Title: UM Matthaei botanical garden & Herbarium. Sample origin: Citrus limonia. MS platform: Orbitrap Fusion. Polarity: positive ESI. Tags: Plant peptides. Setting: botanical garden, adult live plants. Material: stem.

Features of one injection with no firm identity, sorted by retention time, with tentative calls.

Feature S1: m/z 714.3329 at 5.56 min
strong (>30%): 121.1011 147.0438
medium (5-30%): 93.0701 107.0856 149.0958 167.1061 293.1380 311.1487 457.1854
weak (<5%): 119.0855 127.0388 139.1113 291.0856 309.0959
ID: Tentative composition C34H52NO15+. Confidence 0.51.
Peaks: 93.0701: C7H9+ | 107.0856: C8H11+ | 119.0855: C9H11+ | 121.1011: C9H13+ | 147.0438: C9H7O2+ | 149.0958: C10H13O+ | 167.1061: C10H15O2+ | 293.1380: C16H21O5+ | 311.1487: C16H23O6+

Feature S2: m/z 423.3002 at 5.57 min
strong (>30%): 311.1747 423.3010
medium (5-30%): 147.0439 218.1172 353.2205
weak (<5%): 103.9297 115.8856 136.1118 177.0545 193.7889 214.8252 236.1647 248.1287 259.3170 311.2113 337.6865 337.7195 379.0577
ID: Tentative composition C27H39N2O2+. Confidence 0.54.
Peaks: 147.0439: C9H7O2+ | 218.1172: C13H16NO2+ | 311.1747: C19H23N2O2+ loss of C8H16 | 311.2113: C20H27N2O+ loss of C7H12O | 423.3010: precursor

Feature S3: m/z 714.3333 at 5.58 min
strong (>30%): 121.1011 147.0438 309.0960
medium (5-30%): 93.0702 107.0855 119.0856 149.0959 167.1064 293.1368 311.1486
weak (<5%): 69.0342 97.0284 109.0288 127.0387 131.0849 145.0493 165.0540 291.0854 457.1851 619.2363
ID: Tentative composition C34H52NO15+. Confidence 0.51.
Peaks: 93.0702: C7H9+ | 107.0855: C8H11+ | 119.0856: C9H11+ | 121.1011: C9H13+ | 147.0438: C9H7O2+ | 149.0959: C10H13O+ | 167.1064: C10H15O2+ | 311.1486: C16H23O6+

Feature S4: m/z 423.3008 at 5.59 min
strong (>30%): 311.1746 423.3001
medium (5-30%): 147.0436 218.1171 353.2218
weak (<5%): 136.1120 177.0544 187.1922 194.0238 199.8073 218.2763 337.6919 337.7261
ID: Tentative composition C27H39N2O2+.

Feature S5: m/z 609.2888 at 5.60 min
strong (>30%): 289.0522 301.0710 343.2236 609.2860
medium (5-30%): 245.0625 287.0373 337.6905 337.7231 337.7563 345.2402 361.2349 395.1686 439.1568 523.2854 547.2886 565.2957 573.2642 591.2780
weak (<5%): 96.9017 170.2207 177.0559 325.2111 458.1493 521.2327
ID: Ion C29H46NaO12+, likely [M+Na]+ of C29H46O12; structure open. Class: Prenol lipids. Confidence 0.97.
Peaks: 245.0625: C8H14NaO7+ | 287.0373: C9H12NaO9+ | 301.0710: C16H13O6+ | 343.2236: C20H32NaO3+ | 345.2402: C20H34NaO3+ | 361.2349: C20H34NaO4+ | 395.1686: C18H28NaO8+ | 439.1568: C19H28NaO10+ loss of C10H18O2 | 547.2886: C28H44NaO9+ loss of CH2O3 | 591.2780: C29H44NaO11+ loss of H2O | 609.2860: precursor

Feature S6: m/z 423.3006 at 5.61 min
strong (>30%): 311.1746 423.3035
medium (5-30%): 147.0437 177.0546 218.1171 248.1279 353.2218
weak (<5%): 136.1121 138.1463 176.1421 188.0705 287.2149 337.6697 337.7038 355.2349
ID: Tentative composition C27H39N2O2+.

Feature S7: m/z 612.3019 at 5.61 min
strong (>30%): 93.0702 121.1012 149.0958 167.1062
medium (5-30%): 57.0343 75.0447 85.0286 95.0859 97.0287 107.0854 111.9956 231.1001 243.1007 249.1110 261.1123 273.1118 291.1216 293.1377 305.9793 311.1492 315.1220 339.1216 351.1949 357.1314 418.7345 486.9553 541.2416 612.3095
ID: Ion formula C30H46NO12+; adduct and structure open. A better scan would help confirm this. Confidence 0.92.
Peaks: 57.0343: C3H5O+ | 75.0447: C3H7O2+ | 85.0286: C4H5O2+ | 93.0702: C7H9+ | 95.0859: C7H11+ | 97.0287: C5H5O2+ | 107.0854: C8H11+ | 121.1012: C9H13+ | 149.0958: C10H13O+ | 167.1062: C10H15O2+ | 261.1123: C15H17O4+ | 273.1118: C16H17O4+ | 293.1377: C16H21O5+ | 311.1492: C16H23O6+ | 315.1220: C18H19O5+

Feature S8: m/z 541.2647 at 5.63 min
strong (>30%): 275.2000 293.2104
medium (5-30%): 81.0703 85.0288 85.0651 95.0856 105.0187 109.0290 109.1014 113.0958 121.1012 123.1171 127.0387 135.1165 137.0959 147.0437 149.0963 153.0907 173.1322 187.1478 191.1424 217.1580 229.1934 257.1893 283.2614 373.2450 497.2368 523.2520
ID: Ion C27H41O11+, likely [M+H]+ of C27H40O11; structure open. Confidence 0.76.
Peaks: 81.0703: C6H9+ | 85.0288: C4H5O2+ | 85.0651: C5H9O+ | 95.0856: C7H11+ | 105.0187: C3H5O4+ | 109.0290: C6H5O2+ | 109.1014: C8H13+ | 113.0958: C7H13O+ | 121.1012: C9H13+ | 123.1171: C9H15+ | 127.0387: C6H7O3+ | 135.1165: C10H15+ | 137.0959: C9H13O+ | 147.0437: C9H7O2+ | 149.0963: C10H13O+ | 153.0907: C9H13O2+ | 173.1322: C13H17+ | 187.1478: C14H19+ | 191.1424: C13H19O+ | 217.1580: C15H21O+ | 257.1893: C18H25O+ | 275.2000: C18H27O2+ | 293.2104: C18H29O3+

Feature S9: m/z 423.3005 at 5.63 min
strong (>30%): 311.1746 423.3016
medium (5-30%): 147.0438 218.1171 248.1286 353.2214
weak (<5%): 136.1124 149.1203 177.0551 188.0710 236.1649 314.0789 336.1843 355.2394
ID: Tentative composition C27H39N2O2+.

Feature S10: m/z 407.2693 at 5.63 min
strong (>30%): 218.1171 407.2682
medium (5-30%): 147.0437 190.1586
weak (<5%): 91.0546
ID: Tentative composition C26H35N2O2+. This ion alone may not settle the call. Confidence 0.89.
Peaks: 147.0437: C9H7O2+ | 190.1586: C13H20N+ | 218.1171: C13H16NO2+ loss of C13H19N | 407.2682: precursor

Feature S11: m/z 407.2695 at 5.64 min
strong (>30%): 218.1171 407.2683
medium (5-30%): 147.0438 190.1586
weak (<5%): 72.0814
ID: Tentative composition C26H35N2O2+. This ion alone may not settle the call. Confidence 0.53.
Peaks: 147.0438: C9H7O2+ | 190.1586: C13H20N+ | 218.1171: C13H16NO2+ loss of C13H19N | 407.2683: precursor

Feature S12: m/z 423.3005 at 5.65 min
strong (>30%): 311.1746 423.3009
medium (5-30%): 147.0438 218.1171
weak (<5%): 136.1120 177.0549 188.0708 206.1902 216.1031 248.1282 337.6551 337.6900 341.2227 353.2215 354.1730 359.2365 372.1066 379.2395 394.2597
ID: Tentative composition C27H39N2O2+.

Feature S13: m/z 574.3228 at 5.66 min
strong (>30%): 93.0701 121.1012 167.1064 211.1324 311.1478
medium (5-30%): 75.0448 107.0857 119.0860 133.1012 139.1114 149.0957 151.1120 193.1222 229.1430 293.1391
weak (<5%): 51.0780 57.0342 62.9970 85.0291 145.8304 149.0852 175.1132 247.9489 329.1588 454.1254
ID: Small ions: 151.1120 C10H15O+, 139.1114 C9H15O+, 133.1012 C10H13+, 121.1012 C9H13+, 119.0860 C9H11+, 107.0857 C8H11+, 93.0701 C7H9+. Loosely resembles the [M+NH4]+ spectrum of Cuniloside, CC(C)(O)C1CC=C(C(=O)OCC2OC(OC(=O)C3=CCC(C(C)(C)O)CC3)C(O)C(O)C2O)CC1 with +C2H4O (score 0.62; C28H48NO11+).

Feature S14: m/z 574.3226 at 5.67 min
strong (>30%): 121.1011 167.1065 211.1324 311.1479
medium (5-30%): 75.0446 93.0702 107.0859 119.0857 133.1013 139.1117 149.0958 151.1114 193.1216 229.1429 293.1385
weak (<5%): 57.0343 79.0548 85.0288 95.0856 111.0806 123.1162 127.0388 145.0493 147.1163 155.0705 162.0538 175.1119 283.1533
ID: Tentative composition C29H44N5O7+. This ion alone may not settle the call. Confidence 0.59.
Peaks: 75.0446: C3H7O2+ | 93.0702: C7H9+ | 107.0859: C8H11+ | 119.0857: C9H11+ | 121.1011: C9H13+ | 133.1013: C10H13+ | 139.1117: C9H15O+ | 149.0958: C10H13O+ | 151.1114: C10H15O+ | 167.1065: C10H15O2+ | 175.1119: C12H15O+ | 193.1216: C12H17O2+ | 211.1324: C12H19O3+ | 229.1429: C12H21O4+ | 293.1385: C16H21O5+ | 311.1479: C14H21N3O5+•

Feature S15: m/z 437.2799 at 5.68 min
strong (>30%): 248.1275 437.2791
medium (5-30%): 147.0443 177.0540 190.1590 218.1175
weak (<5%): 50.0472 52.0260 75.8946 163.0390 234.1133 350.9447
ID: Tentative composition C27H37N2O3+. Confidence 0.58.
Peaks: 147.0443: C9H7O2+ | 163.0390: C9H7O3+ | 177.0540: C10H9O3+ | 190.1590: C13H20N+ | 218.1175: C13H16NO2+ | 234.1133: C13H16NO3+ | 248.1275: C14H18NO3+ loss of C13H19N | 437.2791: precursor

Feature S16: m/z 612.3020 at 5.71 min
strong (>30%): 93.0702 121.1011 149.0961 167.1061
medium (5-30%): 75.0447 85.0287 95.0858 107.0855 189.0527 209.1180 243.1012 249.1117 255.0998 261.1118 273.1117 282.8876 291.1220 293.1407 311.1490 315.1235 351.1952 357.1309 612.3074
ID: Tentative composition C30H46NO12+. A better scan would help confirm this. Confidence 0.76.
Peaks: 75.0447: C3H7O2+ | 85.0287: C4H5O2+ | 93.0702: C7H9+ | 95.0858: C7H11+ | 107.0855: C8H11+ | 121.1011: C9H13+ | 149.0961: C10H13O+ | 167.1061: C10H15O2+ | 209.1180: C12H17O3+ | 243.1012: C15H15O3+ | 249.1117: C14H17O4+ | 261.1118: C15H17O4+ | 273.1117: C16H17O4+ | 291.1220: C16H19O5+ | 293.1407: C19H19NO2+• | 311.1490: C16H23O6+ | 315.1235: C18H19O5+ | 612.3074: precursor

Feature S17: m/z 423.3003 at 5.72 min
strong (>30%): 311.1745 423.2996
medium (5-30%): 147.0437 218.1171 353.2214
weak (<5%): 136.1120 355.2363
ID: Tentative composition C27H39N2O2+.

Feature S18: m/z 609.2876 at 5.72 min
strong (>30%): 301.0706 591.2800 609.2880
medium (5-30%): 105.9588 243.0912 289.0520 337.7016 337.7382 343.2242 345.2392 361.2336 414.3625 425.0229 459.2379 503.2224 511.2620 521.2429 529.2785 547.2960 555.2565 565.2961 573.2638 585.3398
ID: Ion formula C29H46NaO12+; adduct and structure open.

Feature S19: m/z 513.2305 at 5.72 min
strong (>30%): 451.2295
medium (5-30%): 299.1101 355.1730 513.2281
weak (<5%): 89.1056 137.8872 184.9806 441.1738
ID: Tentative composition C23H38NaO11+. This ion alone may not settle the call. Confidence 0.81.
Peaks: 299.1101: C12H20NaO7+ | 355.1730: C16H28NaO7+ loss of C7H10O4 | 451.2295: C22H36NaO8+ loss of CH2O3 | 513.2281: precursor
